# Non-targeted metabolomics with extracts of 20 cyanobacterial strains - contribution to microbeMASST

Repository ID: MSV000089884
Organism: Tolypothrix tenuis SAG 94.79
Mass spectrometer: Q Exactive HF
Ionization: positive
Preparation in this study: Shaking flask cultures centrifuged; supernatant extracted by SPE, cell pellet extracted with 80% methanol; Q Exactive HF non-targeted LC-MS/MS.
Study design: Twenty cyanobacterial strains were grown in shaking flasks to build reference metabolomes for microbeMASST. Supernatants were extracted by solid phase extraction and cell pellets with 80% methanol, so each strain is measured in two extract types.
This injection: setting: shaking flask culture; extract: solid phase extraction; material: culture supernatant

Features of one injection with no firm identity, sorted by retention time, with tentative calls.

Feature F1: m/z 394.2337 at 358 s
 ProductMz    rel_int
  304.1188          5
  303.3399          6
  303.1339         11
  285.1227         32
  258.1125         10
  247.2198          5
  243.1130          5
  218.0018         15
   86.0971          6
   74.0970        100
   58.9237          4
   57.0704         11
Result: Low-mass fragments fit 86.0971 C5H12N+, 74.0970 C4H12N+, 57.0704 C4H9+.

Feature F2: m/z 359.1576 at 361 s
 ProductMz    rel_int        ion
  359.1575        100 precursor
  341.1480         13 C17H22N2NaO4+ (loss of H2O)
  303.3291          4
  218.0792         10 C10H13NNaO3+
  205.0710          5 C9H12NNaO3+•
  204.0632         37 C9H11NNaO3+
  162.0558          3 C9H8NO2+
  160.0733          8 C8H11NNaO+
   93.0703          2    C7H9+
   86.0969          4  C5H12N+
   74.9010          2
   74.0969          6  C4H12N+
Result: Best ion formula, uncertain: C17H24N2NaO5+. Confidence 0.71.

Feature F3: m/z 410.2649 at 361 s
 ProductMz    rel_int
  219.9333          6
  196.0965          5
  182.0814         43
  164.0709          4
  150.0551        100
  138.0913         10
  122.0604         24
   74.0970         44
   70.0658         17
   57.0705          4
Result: Low-mass fragments fit 150.0551 C8H8NO2+, 138.0913 C8H12NO+, 122.0604 C7H8NO+, 74.0970 C4H12N+.

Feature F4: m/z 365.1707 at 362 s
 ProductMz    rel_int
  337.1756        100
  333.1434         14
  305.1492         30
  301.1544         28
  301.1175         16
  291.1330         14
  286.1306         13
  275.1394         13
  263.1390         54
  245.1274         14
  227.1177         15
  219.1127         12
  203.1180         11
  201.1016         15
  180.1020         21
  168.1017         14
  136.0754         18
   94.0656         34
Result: Mass differences fit CO to 337.1756, C2H4O2 to 305.1492, CH2O2 + H2O to 301.1544, C6H10O4 to 219.1127. Low-mass fragments fit 94.0656 C6H8N+.

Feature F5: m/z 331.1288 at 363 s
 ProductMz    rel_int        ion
  331.1297        100 precursor
  313.1167         36
  303.1338         12 C16H19N2O4+ (loss of CO)
  295.1078          8 C17H15N2O3+ (loss of 2 H2O)
  285.1236         27 C16H17N2O3+ (loss of CH2O2)
  271.1074         22 C15H15N2O3+ (loss of C2H4O2)
  267.1120         13
  257.1289          8 C15H17N2O2+ (loss of C2H2O3)
  257.0922         15 C14H13N2O3+ (loss of C3H6O2)
  243.1121         13
  229.0970         19 C13H13N2O2+
  224.2570          7
  224.2346          7
  215.1179          6 C13H15N2O+
  215.0813         14 C12H11N2O2+
  189.0662         14 C10H9N2O2+
  173.1954          6
  162.0548          8 C9H8NO2+
Result: The ion is C17H19N2O5+. Confidence 0.99.

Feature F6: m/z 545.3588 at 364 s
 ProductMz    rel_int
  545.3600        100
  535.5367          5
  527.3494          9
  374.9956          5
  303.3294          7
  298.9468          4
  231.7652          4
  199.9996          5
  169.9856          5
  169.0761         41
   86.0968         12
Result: Ranked ion formulas (unconfirmed): C31H49N2O6+ (46% of fragment height). The first would be C31H48N2O6 as [M+H]+. Under C31H49N2O6+: assigned ions: 527.3494 C31H47N2O5+, 169.0761 C11H9N2+, 86.0968 C5H12N+. Mass differences fit H2O to 527.3494.

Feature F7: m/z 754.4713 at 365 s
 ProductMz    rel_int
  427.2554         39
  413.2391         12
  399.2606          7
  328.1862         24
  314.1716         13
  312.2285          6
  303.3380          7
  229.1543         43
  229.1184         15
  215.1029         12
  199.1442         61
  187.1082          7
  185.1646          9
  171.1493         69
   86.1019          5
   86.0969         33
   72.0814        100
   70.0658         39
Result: Low-mass fragments fit 171.1493 C9H19N2O+, 86.0969 C5H12N+, 72.0814 C4H10N+, 70.0658 C4H8N+. Possible markers: 86.0969 (leucine or isoleucine immonium), 70.0658 (proline immonium).

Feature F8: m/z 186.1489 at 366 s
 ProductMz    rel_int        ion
  168.0659         10
  151.1117          8 C10H15O+ (loss of H2O + NH3)
  144.0654         36
  138.0549         90
  133.1011         15 C10H13+ (loss of 2 H2O + NH3)
  126.0551         26
  123.1170         24 C9H15+ (loss of CH5NO2)
  109.1016          8 C8H13+ (loss of C2H7NO2)
   98.0603         11 C5H8NO+ (loss of C5H12O)
   96.0450         11 C5H6NO+ (loss of C5H14O)
   91.0546          9 C7H7+ (loss of C3H13NO2)
   85.0652         19   C5H9O+
   84.0449          5  C4H6NO+
   83.0860          5   C6H11+
   81.0704        100    C6H9+
   71.0497         10   C4H7O+
   67.0548         47    C5H7+
   55.0550         11    C4H7+
Result: Ion C10H20NO2+, likely [M+H]+ of C10H19NO2; structure open. Confidence 0.76.
Chance of each structure for C10H19NO2 [M+H]+: Atagabalin, CC1CC(CN)(CC(=O)O)CC1C (0.10); not listed (0.90)

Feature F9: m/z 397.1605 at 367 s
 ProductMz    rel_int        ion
  337.1381         49
  319.1291         80 C16H19N2O5+ (loss of C2H6O3)
  305.1130         18 C15H17N2O5+ (loss of C3H8O3)
  302.1025         13 C16H16NO5+ (loss of C2H9NO3)
  301.1183          7 C16H17N2O4+ (loss of C2H8O4)
  276.1224         11
  275.1397         13 C15H19N2O3+
  234.0763         84 C12H12NO4+
  220.0606         14 C11H10NO4+
  209.0919         20 C10H13N2O3+
  208.0969         81 C11H14NO3+
  206.0810          9 C11H12NO3+
  193.0975         31 C10H13N2O2+
  192.0657        100 C10H10NO3+
  178.0496         25 C9H8NO3+
  176.0706         63 C10H10NO2+
  134.0600         27  C8H8NO+
   86.0970         11  C5H12N+
Result: Ion C18H25N2O8+, likely [M+H]+ of C18H24N2O8; structure open. Confidence 0.77.

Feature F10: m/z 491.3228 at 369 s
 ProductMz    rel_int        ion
  303.3347         10
  280.8808          6
  279.1713         17 C15H23N2O3+
  216.9161         36
  213.1602         14 C11H21N2O2+
  185.1651         31 C10H21N2O+
  126.0545          7 C6H8NO2+
  120.0811         61  C8H10N+
   89.9466          6
   86.0970        100  C5H12N+
   74.0972          7  C4H12N+
   72.0813         31  C4H10N+
Result: Tentatively CC(C)CC(N)C(=O)NC(CC(C)C)C(=O)NC(C(=O)NC(Cc1ccccc1)C(=O)O)C(C)C or a related isomer (C26H42N4O5, [M+H]+). Confidence 0.53.

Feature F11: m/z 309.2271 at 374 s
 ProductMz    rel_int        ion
  303.3229          4
  251.2093          9
  218.1778         13
  206.1519          5
  184.1700          6
  126.0527          7
  123.0804         12  C8H11O+
  117.0914          6 C6H13O2+
   95.0860          4   C7H11+
   81.0704          6    C6H9+
   59.0499        100   C3H7O+
   57.0342          8   C3H5O+
Result: Tentatively PPG (5), CC(O)COC(C)COC(C)COC(C)COC(C)CO (C15H32O6, [M+H]+). Confidence 0.61.
Chance of each structure for C15H32O6 [M+H]+: PPG (5), CC(O)COC(C)COC(C)COC(C)COC(C)CO (0.61); CC(O)COC(C)COCC(C)OCC(C)OCC(C)O (0.07); not listed (0.32)

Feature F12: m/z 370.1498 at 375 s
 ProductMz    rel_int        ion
  326.1248         18 C15H20NO7+ (loss of C2H4O)
  320.1108         10
  302.1027         15 C16H16NO5+ (loss of CH8O3)
  294.0971        100 C14H16NO6+ (loss of C3H8O2)
  276.0866         33 C14H14NO5+ (loss of C3H10O3)
  250.1076         10 C13H16NO4+
  248.0921         25 C13H14NO4+
  234.0759          8 C12H12NO4+
  222.0761         18 C11H12NO4+
  220.0605         74 C11H10NO4+
  217.1537         19
  193.0735         25 C10H11NO3+•
  192.0658         23 C10H10NO3+
  190.0489          8
  164.0705         20 C9H10NO2+
  162.0547         38 C9H8NO2+
  151.0627          8
   74.0971         26  C4H12N+
Result: Best ion formula, uncertain: C17H24NO8+. Confidence 0.80.

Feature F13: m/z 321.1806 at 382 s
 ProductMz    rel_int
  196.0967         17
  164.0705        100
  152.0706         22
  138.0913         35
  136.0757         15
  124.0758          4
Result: Low-mass fragments fit 152.0706 C8H10NO2+, 138.0913 C8H12NO+, 136.0757 C8H10NO+.

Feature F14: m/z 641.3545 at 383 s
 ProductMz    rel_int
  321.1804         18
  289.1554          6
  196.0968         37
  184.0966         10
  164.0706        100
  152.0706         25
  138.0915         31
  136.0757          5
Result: Low-mass fragments fit 152.0706 C8H10NO2+, 138.0915 C8H12NO+, 136.0757 C8H10NO+.

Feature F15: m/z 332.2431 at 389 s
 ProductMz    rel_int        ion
  303.3297          7
  232.8907          5
  218.1778         26
   81.0704          6    C6H9+
   74.0970        100  C4H12N+
   57.0707          5    C4H9+
Result: Best ion formula, uncertain: C17H34NO5+. Confidence 0.78.

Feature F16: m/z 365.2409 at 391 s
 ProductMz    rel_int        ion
  365.2409         35 precursor
  303.3190          5
  216.9769         11
  216.9505          8
  194.1152        100 C9H17NNaO2+
Result: Best ion formula, uncertain: C18H34N2NaO4+. Confidence 0.54.

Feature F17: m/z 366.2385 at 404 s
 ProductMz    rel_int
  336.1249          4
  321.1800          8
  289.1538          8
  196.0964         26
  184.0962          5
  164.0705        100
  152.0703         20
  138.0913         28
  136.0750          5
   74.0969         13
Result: Ranked ion formulas (unconfirmed): C19H32N3O4+ (39% of fragment height). Low-mass fragments fit 138.0913 C8H12NO+, 74.0969 C4H12N+.

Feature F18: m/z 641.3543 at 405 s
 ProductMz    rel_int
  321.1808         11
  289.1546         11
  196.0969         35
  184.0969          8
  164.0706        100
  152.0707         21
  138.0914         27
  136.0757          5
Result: Ranked ion formulas (unconfirmed): C34H49N4O8+ (98% of fragment height). Low-mass fragments fit 152.0707 C8H10NO2+, 138.0914 C8H12NO+, 136.0757 C8H10NO+.

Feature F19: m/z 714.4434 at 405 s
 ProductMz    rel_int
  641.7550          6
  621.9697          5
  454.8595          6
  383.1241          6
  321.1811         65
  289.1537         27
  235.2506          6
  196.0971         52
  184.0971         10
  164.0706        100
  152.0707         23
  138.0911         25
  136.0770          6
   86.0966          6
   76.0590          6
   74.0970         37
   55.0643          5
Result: Low-mass fragments fit 152.0707 C8H10NO2+, 86.0966 C5H12N+, 74.0970 C4H12N+.

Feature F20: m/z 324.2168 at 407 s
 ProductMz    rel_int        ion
  219.9442          6
  219.9235          8
  198.1026          5
  197.1004          5
  167.0785         19
  166.0764         22
  165.0736         24
  164.0701         12 C9H10NO2+
  154.0752          6
  153.0737          5
  140.0968          6
  139.0951         10
  138.0916          6 C8H12NO+
  137.0795          5
  136.0756          6 C8H10NO+
   81.0703          5    C6H9+
   74.0970        100  C4H12N+
   57.0705          9    C4H9+
Result: Best ion formula, uncertain: C18H30NO4+. Confidence 0.55.

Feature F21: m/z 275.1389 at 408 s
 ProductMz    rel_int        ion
  275.1388        100 precursor
  258.1122         21 C15H16NO3+ (loss of NH3)
  247.1433         13
  246.0988         35
  230.1181         66 C14H16NO2+ (loss of CH3NO)
  218.7445         15
  202.1216          8
  154.0865         19 C8H12NO2+
  147.1161          5
  138.0909         13 C8H12NO+
  138.0549         69 C7H8NO2+
  137.0711         13 C7H9N2O+
  136.0757         13 C8H10NO+
  122.0598         13  C7H8NO+
  108.0809          8  C7H10N+
   95.0495         12   C6H7O+
   93.0701          6    C7H9+
   67.0548          9    C5H7+
Result: Ion C15H19N2O3+, likely [M+H]+ of C15H18N2O3; structure open. Confidence 0.74.

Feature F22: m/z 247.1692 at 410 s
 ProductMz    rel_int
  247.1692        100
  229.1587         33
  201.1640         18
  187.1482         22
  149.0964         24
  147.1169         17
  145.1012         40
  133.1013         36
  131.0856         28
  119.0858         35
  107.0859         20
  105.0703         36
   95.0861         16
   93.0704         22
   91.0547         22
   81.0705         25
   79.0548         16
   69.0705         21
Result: Mass differences fit H2O to 229.1587, CH2O2 to 201.1640, C2H4O2 to 187.1482. Low-mass fragments fit 149.0964 C10H13O+, 147.1169 C11H15+, 145.1012 C11H13+, 133.1013 C10H13+, 131.0856 C10H11+, 119.0858 C9H11+, 107.0859 C8H11+, 105.0703 C8H9+, 95.0861 C7H11+, 93.0704 C7H9+, 91.0547 C7H7+, 81.0705 C6H9+, 79.0548 C6H7+, 69.0705 C5H9+. Possible markers: 91.0547 (benzyl or tropylium).

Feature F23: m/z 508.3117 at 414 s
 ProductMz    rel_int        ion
  219.0754          6
  204.0867         43 C8H14NO5+
  186.0764          5 C8H12NO4+
  168.0652          9 C8H10NO3+
  144.0655          6
  138.0549         27
  126.0551        100
   84.0450         35
Result: Best ion formula, uncertain: C24H46NO10+. Another ion of the same compound would help confirm this. Confidence 0.61.

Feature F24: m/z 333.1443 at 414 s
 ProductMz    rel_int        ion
  289.1531          7
  283.1078         78 C16H15N2O3+ (loss of CH6O2)
  273.1220         18
  271.1450         10 C16H19N2O2+ (loss of CH2O3)
  256.0962         50
  255.1125         27 C15H15N2O2+ (loss of C2H6O3)
  241.0971        100 C14H13N2O2+ (loss of C3H8O3)
  240.0876          9 C11H14NO5+ (loss of C6H7N)
  229.0962         14
  226.0730         30
  213.1009         10 C10H15NO4+•
  164.0708          9 C9H10NO2+
  138.0551          7 C7H8NO2+
  123.1169          9   C9H15+
  109.1012         14   C8H13+
   95.0860         10   C7H11+
   81.0705         12    C6H9+
   74.0971          8  C4H12N+
Result: Ion C17H21N2O5+, likely [M+H]+ of C17H20N2O5; structure open. This scan alone may not settle the call. Confidence 0.86.
Chance of each structure for C17H20N2O5 [M+H]+: CCC1=C(C)C(=O)NC1=Cc1[nH]c(C(=O)O)c(CCC(=O)O)c1C (0.23); not listed (0.77)

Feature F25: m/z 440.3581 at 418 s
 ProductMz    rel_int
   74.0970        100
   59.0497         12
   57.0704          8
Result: Low-mass fragments fit 74.0970 C4H12N+, 59.0497 C3H7O+, 57.0704 C4H9+.
